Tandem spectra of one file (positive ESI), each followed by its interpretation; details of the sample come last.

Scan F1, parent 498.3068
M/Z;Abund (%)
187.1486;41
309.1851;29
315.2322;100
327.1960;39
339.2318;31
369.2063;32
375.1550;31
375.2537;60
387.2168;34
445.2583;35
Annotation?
Ion C26H44NO8+, likely [M+NH4]+ of C26H40O8; structure open. Elutes at 3.5 min.
Fragment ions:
  445.2583 C26H37O6+ loss of 2 H2O + NH3
  387.2168 C23H31O5+ loss of C3H13NO3
  375.2537 C23H35O4+ loss of C3H9NO4
  369.2063 C23H29O4+ loss of C3H15NO4
  339.2318 C23H31O2+ loss of C3H13NO6
  315.2322 C21H31O2+ loss of C5H13NO6
  187.1486 C14H19+

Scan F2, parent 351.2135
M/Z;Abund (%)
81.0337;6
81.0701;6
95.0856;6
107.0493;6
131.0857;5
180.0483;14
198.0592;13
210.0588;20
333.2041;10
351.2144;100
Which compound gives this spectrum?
Neutral losses: H2O to 333.2041. By mass alone: 131.0857 C10H11+, 107.0493 C7H7O+, 95.0856 C7H11+, 81.0701 C6H9+, 81.0337 C5H5O+. Formula: undetermined. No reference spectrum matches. Elutes at 3.5 min.

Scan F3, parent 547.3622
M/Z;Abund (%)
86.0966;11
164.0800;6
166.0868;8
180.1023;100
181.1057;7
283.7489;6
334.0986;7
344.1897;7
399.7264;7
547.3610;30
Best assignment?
By mass alone: 86.0966 C5H12N+. Formula: undetermined. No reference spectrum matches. Elutes at 3.5 min.

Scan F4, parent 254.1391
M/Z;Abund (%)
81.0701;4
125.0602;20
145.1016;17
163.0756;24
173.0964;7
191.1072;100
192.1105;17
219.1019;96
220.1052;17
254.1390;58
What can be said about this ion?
[M+NH4]+ of C13H16O4; best candidate, uncertain: Ibuprofen carboxy acid, CC(Cc1ccc(C(C)C(=O)O)cc1)C(=O)O. Elutes at 3.5 min.
Fragment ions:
  254.1390 C13H20NO4+ precursor
  219.1019 C13H15O3+ loss of H2O + NH3
  191.1072 C12H15O2+ loss of CH5NO2
  173.0964 C12H13O+ loss of CH7NO3
  163.0756 C10H11O2+ loss of C3H9NO2
  145.1016 C11H13+ loss of C2H7NO4
  125.0602 C7H9O2+ loss of C6H11NO2
  81.0701 C6H9+ loss of C7H11NO4
Possible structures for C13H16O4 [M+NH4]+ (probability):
  Ibuprofen carboxy acid, CC(Cc1ccc(C(C)C(=O)O)cc1)C(=O)O, p=0.62
  something else, p=0.38

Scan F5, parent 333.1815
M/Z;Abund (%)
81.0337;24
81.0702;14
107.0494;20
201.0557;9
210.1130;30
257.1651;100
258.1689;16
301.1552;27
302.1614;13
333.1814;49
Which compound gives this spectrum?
Ion C18H25N2O4+, likely [M+H]+ of C18H24N2O4; structure open. A better scan would help confirm this. Elutes at 3.5 min.
Fragment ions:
  333.1814 C18H25N2O4+ precursor
  301.1552 C17H21N2O3+ loss of CH4O
  257.1651 C16H21N2O+ loss of C2H4O3
  210.1130 C11H16NO3+ loss of C7H9NO
  201.0557 C12H9O3+ loss of C6H16N2O
  107.0494 C7H7O+
  81.0702 C6H9+
  81.0337 C5H5O+

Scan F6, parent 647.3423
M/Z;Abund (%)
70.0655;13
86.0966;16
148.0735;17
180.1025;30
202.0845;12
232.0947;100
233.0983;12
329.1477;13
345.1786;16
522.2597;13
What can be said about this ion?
Tentative composition C34H48N4NaO7+. A better scan would help confirm this. Elutes at 3.5 min.
Fragment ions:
  232.0947 C11H15NNaO3+
  202.0845 C10H13NNaO2+
  180.1025 C10H14NO2+
  148.0735 C7H11NNaO+
  86.0966 C5H12N+
  70.0655 C4H8N+

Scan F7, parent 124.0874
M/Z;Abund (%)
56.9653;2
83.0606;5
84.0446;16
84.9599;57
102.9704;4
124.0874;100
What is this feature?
Tentative composition C6H10N3+. The call may need more than this one scan. Elutes at 3.5 min.

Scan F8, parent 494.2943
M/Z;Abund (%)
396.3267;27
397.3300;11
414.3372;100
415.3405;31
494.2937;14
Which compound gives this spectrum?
Ion C27H44NO5S+, likely [M+H]+ of C27H43NO5S; structure open. Elutes at 3.5 min.
Fragment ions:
  494.2937 C27H44NO5S+ precursor
  414.3372 C27H44NO2+ loss of SO3
  396.3267 C27H42NO+ loss of H2O4S

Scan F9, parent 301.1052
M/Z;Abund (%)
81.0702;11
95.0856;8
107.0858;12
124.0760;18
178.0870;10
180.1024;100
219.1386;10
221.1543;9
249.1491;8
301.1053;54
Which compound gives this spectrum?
The ion is C15H18NaO5+. Another ion of the same compound would help confirm this. Much of the strong signal is not assigned to this ion. Elutes at 3.5 min.

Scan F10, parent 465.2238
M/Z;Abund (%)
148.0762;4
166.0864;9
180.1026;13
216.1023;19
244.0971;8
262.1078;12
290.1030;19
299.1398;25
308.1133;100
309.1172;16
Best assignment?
Formula candidates: C23H33N2O8+, score 0.41. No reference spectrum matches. Elutes at 3.6 min.

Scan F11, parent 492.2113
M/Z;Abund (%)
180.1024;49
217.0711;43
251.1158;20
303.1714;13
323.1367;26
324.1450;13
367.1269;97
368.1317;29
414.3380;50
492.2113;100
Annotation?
Tentative composition C25H31N3NaO6+. Elutes at 3.6 min.
Fragment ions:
  492.2113 C25H31N3NaO6+ precursor
  367.1269 C18H20N2NaO5+ loss of C7H11NO
  324.1450 C16H22NO6+ loss of C9H9N2Na
  323.1367 C17H20N2NaO3+ loss of C8H11NO3
  251.1158 C14H16N2NaO+
  217.0711 C9H13O6+
  180.1024 C10H14NO2+

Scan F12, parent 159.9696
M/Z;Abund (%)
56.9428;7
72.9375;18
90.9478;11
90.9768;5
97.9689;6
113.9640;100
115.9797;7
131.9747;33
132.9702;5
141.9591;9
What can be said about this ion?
Likely inorganic or metal-containing ion. Elutes at 3.6 min.

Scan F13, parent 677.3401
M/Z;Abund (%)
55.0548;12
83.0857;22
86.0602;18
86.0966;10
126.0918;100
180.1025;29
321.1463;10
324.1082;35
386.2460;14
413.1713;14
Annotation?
By mass alone: 126.0918 C7H12NO+, 86.0966 C5H12N+, 86.0602 C4H8NO+, 83.0857 C6H11+, 55.0548 C4H7+. Formula: undetermined. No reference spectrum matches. Elutes at 3.6 min.

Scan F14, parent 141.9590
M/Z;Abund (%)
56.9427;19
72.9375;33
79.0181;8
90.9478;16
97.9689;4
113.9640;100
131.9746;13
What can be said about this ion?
Likely inorganic or metal-containing ion. Elutes at 3.6 min.

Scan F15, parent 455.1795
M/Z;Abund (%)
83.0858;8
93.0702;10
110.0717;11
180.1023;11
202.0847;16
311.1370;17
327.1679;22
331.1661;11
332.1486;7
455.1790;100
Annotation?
Ion C22H28N2NaO7+, likely [M+Na]+ of C22H28N2O7; structure open. A better scan would help confirm this. Elutes at 3.6 min.
Fragment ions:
  455.1790 C22H28N2NaO7+ precursor
  332.1486 C16H23NNaO5+ loss of C6H5NO2
  331.1661 C18H23N2O4+ loss of C4H5NaO3
  327.1679 C17H24N2NaO3+ loss of C5H4O4
  311.1370 C16H20N2NaO3+ loss of C6H8O4
  202.0847 C10H13NNaO2+
  180.1023 C10H14NO2+
  93.0702 C7H9+
  83.0858 C6H11+

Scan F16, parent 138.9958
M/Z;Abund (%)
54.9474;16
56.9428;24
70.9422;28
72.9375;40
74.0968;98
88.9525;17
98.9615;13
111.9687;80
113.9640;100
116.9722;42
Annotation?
Likely inorganic or metal-containing ion. Elutes at 3.6 min.

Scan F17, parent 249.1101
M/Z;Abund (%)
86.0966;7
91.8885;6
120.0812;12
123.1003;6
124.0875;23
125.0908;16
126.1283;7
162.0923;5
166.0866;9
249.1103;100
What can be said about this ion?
By mass alone: 124.0875 C6H10N3+, 120.0812 C8H10N+, 86.0966 C5H12N+. Possible markers: 120.0812 (phenylalanine immonium), 86.0966 (leucine or isoleucine immonium). Formula: undetermined. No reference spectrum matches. Elutes at 3.6 min.

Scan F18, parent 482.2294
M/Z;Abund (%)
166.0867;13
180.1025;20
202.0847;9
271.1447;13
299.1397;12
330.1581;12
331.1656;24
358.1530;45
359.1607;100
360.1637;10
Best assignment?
Ion C26H32N3O6+, likely [M+H]+ of C26H31N3O6; structure open. Elutes at 3.6 min.
Fragment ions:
  359.1607 C19H23N2O5+ loss of C7H9NO
  358.1530 C19H22N2O5+•
  331.1656 C18H23N2O4+ loss of C8H9NO2
  330.1581 C18H22N2O4+•
  299.1397 C17H19N2O3+ loss of C9H13NO3
  271.1447 C16H19N2O2+
  180.1025 C10H14NO2+
  166.0867 C9H12NO2+

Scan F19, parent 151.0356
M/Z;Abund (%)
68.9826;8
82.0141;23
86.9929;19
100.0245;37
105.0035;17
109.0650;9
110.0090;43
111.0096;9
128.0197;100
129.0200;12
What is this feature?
Likely magnesium adduct ion: MgC5H7N2O2+. Elutes at 3.6 min.

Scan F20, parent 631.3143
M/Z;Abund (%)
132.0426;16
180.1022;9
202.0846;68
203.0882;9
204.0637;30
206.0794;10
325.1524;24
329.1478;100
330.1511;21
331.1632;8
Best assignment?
Tentative composition C33H44N4NaO7+. Elutes at 3.6 min.
Fragment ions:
  329.1478 C16H22N2NaO4+
  206.0794 C9H13NNaO3+
  204.0637 C9H11NNaO3+
  202.0846 C10H13NNaO2+
  180.1022 C10H14NO2+
  132.0426 C6H7NNaO+
Possible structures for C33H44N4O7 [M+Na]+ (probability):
  CCC1=C(C)C(Cc2[nH]c(Cc3[nH]c(CC4NC(=O)C(C)=C4CCO)c(C)c3CCC(=O)O)c(CCC(=O)O)c2C)NC1=O, p=0.25
  something else, p=0.75

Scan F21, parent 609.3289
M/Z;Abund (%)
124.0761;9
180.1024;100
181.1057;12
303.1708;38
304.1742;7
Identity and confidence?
Tentative composition C33H45N4O7+. Elutes at 3.7 min.
Fragment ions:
  303.1708 C17H23N2O3+
  180.1024 C10H14NO2+
  124.0761 C7H10NO+

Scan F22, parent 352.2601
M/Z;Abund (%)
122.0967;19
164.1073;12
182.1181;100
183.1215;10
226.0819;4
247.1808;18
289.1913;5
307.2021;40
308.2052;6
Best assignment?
Tentative composition C19H34N3O3+. Elutes at 3.7 min.
Fragment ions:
  307.2021 C17H27N2O3+ loss of C2H7N
  289.1913 C17H25N2O2+ loss of C2H9NO
  247.1808 C15H23N2O+ loss of C4H11NO2
  182.1181 C10H16NO2+ loss of C9H18N2O
  164.1073 C10H14NO+ loss of C9H20N2O2
  122.0967 C8H12N+

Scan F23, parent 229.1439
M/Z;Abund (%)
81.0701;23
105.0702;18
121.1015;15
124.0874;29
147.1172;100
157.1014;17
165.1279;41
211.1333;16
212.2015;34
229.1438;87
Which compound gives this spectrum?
Neutral losses: H2O to 211.1333, CH2O2 + H2O to 165.1279. By mass alone: 165.1279 C11H17O+, 124.0874 C6H10N3+, 121.1015 C9H13+, 81.0701 C6H9+. Formula: undetermined. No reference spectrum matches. Elutes at 3.7 min.

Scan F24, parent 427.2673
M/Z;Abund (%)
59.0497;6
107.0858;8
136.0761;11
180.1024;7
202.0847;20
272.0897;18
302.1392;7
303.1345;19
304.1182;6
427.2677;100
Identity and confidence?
By mass alone: 136.0761 C8H10NO+, 107.0858 C8H11+, 59.0497 C3H7O+. Possible markers: 136.0761 (tyrosine immonium). Formula: undetermined. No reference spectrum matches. Elutes at 3.7 min.

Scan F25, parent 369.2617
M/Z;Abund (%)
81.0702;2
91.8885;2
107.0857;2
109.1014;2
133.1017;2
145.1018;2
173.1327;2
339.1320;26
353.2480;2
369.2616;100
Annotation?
By mass alone: 173.1327 C13H17+, 145.1018 C11H13+, 133.1017 C10H13+, 109.1014 C8H13+, 107.0857 C8H11+, 81.0702 C6H9+. Formula: undetermined. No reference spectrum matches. Elutes at 3.7 min.

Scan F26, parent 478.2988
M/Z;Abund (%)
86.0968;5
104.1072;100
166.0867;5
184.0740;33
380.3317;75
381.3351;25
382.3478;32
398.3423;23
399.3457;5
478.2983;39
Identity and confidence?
Neutral losses: SO3 to 398.3423. Formula candidates: C27H44NO4S+, score 0.68. Assuming C27H44NO4S+: fragment formulas: 398.3423 C27H44NO+, 382.3478 C27H44N+, 380.3317 C27H42N+, 166.0867 C9H12NO2+, 104.1072 C5H14NO+, 86.0968 C5H12N+. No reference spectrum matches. Elutes at 3.7 min.

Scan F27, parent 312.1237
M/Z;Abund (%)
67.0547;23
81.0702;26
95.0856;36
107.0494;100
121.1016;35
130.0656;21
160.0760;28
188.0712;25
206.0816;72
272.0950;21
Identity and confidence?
Ion C18H18NO4+, likely [M+H]+ of C18H17NO4; structure open. Elutes at 3.7 min.
Fragment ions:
  206.0816 C11H12NO3+ loss of C7H6O
  188.0712 C11H10NO2+ loss of C7H8O2
  160.0760 C10H10NO+ loss of C8H8O3
  130.0656 C9H8N+ loss of C9H10O4
  121.1016 C9H13+ loss of C9H5NO4
  107.0494 C7H7O+
  95.0856 C7H11+
  81.0702 C6H9+
  67.0547 C5H7+

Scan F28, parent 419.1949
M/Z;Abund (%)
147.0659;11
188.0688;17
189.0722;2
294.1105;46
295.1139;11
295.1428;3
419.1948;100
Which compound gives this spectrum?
Tentative composition C23H28N2NaO4+. Elutes at 3.7 min.
Fragment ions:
  419.1948 C23H28N2NaO4+ precursor
  295.1428 C16H20N2NaO2+ loss of C7H8O2
  294.1105 C16H17NNaO3+ loss of C7H11NO
  188.0688 C9H11NNaO2+
  147.0659 C6H11O4+

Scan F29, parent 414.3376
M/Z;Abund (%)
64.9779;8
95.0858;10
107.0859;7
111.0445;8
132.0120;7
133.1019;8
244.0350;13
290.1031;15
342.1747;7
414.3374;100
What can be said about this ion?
Tentative composition C27H44NO2+. A better scan would help confirm this. Elutes at 3.7 min.
Fragment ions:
  414.3374 C27H44NO2+ precursor
  133.1019 C10H13+
  111.0445 C6H7O2+
  107.0859 C8H11+
  95.0858 C7H11+
Possible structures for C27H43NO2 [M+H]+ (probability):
  CC(C)CCCC(C)C1CCC2C3CC(=O)C4=CC(=NO)CCC4(C)C3CCC12C, p=0.09
  CC(C)CCCC(C)C1CCC2C3CC(=O)C4=CNC(=O)CCC4(C)C3CCC12C, p=0.05
  CC(CN1CCCC(=O)C1)C1CCC2C3CC=C4CC(O)CCC4(C)C3CCC12C, p=0.03
  CC1CN=C(C(C)C2CCC3C4CCC5CC(O)CCC5(C)C4CCC23C)C(=O)C1, p=0.03
  something else, p=0.80

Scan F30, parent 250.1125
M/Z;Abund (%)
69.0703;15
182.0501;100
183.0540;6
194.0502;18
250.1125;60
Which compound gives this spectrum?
[M+H]+ of C11H15N5S; best candidate, uncertain: N-(3-methylbut-2-enyl)-2-methylsulfanyl-7H-purin-6-amine, CSc1nc(NCC=C(C)C)c2[nH]cnc2n1. Elutes at 3.7 min.
Fragment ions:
  250.1125 C11H16N5S+ precursor
  194.0502 C7H8N5S+ loss of C4H8
  182.0501 C6H8N5S+ loss of C5H8
  69.0703 C5H9+ loss of C6H7N5S
Possible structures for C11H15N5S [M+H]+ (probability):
  N-(3-methylbut-2-enyl)-2-methylsulfanyl-7H-purin-6-amine, CSc1nc(NCC=C(C)C)c2[nH]cnc2n1, p=0.62
  something else, p=0.38

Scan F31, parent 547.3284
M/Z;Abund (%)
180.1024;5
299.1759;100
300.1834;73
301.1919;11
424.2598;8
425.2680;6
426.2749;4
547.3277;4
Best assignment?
Ion C32H43N4O4+, likely [M+H]+ of C32H42N4O4; structure open. Elutes at 3.7 min.
Fragment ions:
  547.3277 C32H43N4O4+ precursor
  426.2749 C25H36N3O3+ loss of C7H7NO
  424.2598 C25H34N3O3+ loss of C7H9NO
  301.1919 C18H25N2O2+
  300.1834 C18H24N2O2+•
  299.1759 C18H23N2O2+
  180.1024 C10H14NO2+

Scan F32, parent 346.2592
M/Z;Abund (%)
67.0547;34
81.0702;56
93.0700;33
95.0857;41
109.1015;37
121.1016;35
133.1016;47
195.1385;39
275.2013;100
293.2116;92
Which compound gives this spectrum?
Tentatively the lipid FA 18:2;O3 (C18H32O5, [M+NH4]+). Elutes at 3.7 min.
Fragment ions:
  293.2116 C18H29O3+ loss of 2 H2O + NH3
  275.2013 C18H27O2+ loss of H9NO3
  133.1016 C10H13+
  121.1016 C9H13+
  109.1015 C8H13+
  95.0857 C7H11+
  93.0700 C7H9+
  81.0702 C6H9+
  67.0547 C5H7+

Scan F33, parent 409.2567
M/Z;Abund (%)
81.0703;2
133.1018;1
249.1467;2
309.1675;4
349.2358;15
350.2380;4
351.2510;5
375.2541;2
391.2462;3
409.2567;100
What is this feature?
Ion C21H38NaO6+, likely [M+Na]+ of C21H38O6; structure open. Elutes at 3.8 min.
Fragment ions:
  409.2567 C21H38NaO6+ precursor
  391.2462 C21H36NaO5+ loss of H2O
  351.2510 C19H36NaO4+ loss of C2H2O2
  349.2358 C19H34NaO4+ loss of C2H4O2
  309.1675 C15H26NaO5+ loss of C6H12O
  249.1467 C13H22NaO3+ loss of C8H16O3
  133.1018 C10H13+
  81.0703 C6H9+

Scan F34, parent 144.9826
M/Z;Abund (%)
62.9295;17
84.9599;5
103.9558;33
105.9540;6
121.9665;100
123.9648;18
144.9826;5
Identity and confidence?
Likely inorganic or metal-containing ion. Elutes at 3.8 min.

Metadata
Sample origin: Homo sapiens
Mass spectrometer: Q Exactive
Material: feces
Treatment: omnivore diet
Method: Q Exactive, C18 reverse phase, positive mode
Material form: aqueous
Extract: methanol-water (1:1)
Dataset: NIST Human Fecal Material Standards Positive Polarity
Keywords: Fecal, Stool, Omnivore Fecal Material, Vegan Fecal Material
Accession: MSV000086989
